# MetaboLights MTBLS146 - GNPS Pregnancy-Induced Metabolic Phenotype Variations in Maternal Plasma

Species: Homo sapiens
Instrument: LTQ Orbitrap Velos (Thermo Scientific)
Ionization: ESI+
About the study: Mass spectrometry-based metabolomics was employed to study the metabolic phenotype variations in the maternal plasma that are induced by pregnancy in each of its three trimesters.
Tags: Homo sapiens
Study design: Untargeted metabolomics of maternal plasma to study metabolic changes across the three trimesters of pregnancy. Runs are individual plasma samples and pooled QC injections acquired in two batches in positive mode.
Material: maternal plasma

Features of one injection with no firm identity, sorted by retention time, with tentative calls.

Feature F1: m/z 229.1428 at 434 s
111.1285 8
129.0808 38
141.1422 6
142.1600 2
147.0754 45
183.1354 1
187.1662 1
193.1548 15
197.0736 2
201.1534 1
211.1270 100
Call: Best ion formula, uncertain: C12H21O4+. This scan alone may not settle the call. Some main peaks are unassigned, so the spectrum may be mixed.

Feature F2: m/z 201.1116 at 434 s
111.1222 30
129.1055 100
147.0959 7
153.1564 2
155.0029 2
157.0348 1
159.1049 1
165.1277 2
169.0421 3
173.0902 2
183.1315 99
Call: Best ion formula, uncertain: C10H17O4+. This scan alone may not settle the call. Some main peaks are unassigned, so the spectrum may be mixed.

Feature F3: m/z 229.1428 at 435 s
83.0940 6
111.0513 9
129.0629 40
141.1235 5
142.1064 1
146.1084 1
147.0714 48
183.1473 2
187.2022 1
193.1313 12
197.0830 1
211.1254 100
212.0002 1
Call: C12H21O4+; most likely C12H20O4 as [M+H]+. No structure assigned. Some main peaks are unassigned, so the spectrum may be mixed.

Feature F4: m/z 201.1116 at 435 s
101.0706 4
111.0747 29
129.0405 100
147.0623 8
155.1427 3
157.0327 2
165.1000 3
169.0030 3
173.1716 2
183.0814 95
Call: Best ion formula, uncertain: C10H17O4+. This scan alone may not settle the call. Some main peaks are unassigned, so the spectrum may be mixed.

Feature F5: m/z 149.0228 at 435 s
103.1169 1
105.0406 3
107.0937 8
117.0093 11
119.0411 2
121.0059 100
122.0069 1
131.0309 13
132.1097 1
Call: Best ion formula, uncertain: C8H5O3+. This scan alone may not settle the call. Some main peaks are unassigned, so the spectrum may be mixed.

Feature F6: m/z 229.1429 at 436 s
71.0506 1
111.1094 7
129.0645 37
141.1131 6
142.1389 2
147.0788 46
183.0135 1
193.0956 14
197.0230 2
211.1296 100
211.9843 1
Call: Best ion formula, uncertain: C12H21O4+. This scan alone may not settle the call.

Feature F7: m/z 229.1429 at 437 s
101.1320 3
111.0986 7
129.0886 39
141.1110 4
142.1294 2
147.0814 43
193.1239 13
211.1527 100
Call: Best ion formula, uncertain: C12H21O4+. This scan alone may not settle the call. Some main peaks are unassigned, so the spectrum may be mixed.

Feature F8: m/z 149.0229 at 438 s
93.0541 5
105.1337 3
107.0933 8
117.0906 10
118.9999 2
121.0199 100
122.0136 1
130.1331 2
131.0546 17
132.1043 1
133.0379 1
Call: Best ion formula, uncertain: C8H5O3+. This scan alone may not settle the call. Some main peaks are unassigned, so the spectrum may be mixed.

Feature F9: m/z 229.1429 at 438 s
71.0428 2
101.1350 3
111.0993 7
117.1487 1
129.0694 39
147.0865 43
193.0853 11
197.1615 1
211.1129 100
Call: Best ion formula, uncertain: C12H21O4+. This scan alone may not settle the call. Some main peaks are unassigned, so the spectrum may be mixed.

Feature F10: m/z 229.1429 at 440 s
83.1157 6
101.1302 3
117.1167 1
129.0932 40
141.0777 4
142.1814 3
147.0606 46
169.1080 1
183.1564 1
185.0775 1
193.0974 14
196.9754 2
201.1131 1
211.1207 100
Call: Ion formula C12H21O4+; adduct and structure open. This scan alone may not settle the call. Some main peaks are unassigned, so the spectrum may be mixed.

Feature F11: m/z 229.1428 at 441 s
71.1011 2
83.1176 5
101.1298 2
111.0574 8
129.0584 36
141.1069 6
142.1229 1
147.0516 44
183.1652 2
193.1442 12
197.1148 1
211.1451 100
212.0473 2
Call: Best ion formula, uncertain: C12H21O4+. This scan alone may not settle the call. Some main peaks are unassigned, so the spectrum may be mixed.

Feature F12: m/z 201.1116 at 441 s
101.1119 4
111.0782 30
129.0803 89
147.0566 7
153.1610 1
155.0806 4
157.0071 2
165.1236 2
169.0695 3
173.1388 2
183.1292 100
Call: Best ion formula, uncertain: C10H17O4+. This scan alone may not settle the call. Some main peaks are unassigned, so the spectrum may be mixed.

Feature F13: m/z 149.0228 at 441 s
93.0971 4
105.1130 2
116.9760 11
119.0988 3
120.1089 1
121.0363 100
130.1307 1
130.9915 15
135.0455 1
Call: Best ion formula, uncertain: C8H5O3+. This scan alone may not settle the call. Some main peaks are unassigned, so the spectrum may be mixed.

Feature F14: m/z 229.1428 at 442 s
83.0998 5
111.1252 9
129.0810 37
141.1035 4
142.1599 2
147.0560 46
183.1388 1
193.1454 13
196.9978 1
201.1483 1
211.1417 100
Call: Best ion formula, uncertain: C12H21O4+. This scan alone may not settle the call. Some main peaks are unassigned, so the spectrum may be mixed.

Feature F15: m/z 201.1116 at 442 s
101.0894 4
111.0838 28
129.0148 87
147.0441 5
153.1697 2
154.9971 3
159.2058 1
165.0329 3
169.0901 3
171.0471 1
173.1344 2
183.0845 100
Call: Best ion formula, uncertain: C10H17O4+. This scan alone may not settle the call. Some main peaks are unassigned, so the spectrum may be mixed.

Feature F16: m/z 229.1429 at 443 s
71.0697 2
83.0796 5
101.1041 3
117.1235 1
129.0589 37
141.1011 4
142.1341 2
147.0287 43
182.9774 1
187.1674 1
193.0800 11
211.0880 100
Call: Best ion formula, uncertain: C12H21O4+. This scan alone may not settle the call. Some main peaks are unassigned, so the spectrum may be mixed.

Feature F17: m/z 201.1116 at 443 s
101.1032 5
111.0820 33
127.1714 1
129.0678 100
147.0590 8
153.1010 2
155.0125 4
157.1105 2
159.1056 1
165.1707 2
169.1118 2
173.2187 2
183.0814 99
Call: Best ion formula, uncertain: C10H17O4+. This scan alone may not settle the call. Some main peaks are unassigned, so the spectrum may be mixed.

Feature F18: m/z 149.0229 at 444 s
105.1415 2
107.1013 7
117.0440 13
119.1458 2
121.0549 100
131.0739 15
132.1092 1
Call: Best ion formula, uncertain: C8H5O3+. This scan alone may not settle the call. Some main peaks are unassigned, so the spectrum may be mixed.

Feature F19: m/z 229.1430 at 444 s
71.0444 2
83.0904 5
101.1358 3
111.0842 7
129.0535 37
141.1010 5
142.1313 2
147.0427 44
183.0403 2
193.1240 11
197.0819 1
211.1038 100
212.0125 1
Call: Best ion formula, uncertain: C12H21O4+. This scan alone may not settle the call. Some main peaks are unassigned, so the spectrum may be mixed.

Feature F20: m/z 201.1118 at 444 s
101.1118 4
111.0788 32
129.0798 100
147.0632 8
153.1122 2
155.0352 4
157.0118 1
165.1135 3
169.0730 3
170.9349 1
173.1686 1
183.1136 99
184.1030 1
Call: Best ion formula, uncertain: C10H17O4+. This scan alone may not settle the call. Some main peaks are unassigned, so the spectrum may be mixed.

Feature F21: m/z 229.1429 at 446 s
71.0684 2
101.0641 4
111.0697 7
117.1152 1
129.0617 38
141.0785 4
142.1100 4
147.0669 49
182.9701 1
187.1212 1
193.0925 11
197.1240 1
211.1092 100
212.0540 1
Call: Ion formula C12H21O4+; adduct and structure open. This scan alone may not settle the call. Some main peaks are unassigned, so the spectrum may be mixed.

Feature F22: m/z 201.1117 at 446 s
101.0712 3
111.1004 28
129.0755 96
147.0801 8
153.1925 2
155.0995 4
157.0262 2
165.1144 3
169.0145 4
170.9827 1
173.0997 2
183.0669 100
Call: Best ion formula, uncertain: C10H17O4+. This scan alone may not settle the call. Some main peaks are unassigned, so the spectrum may be mixed.
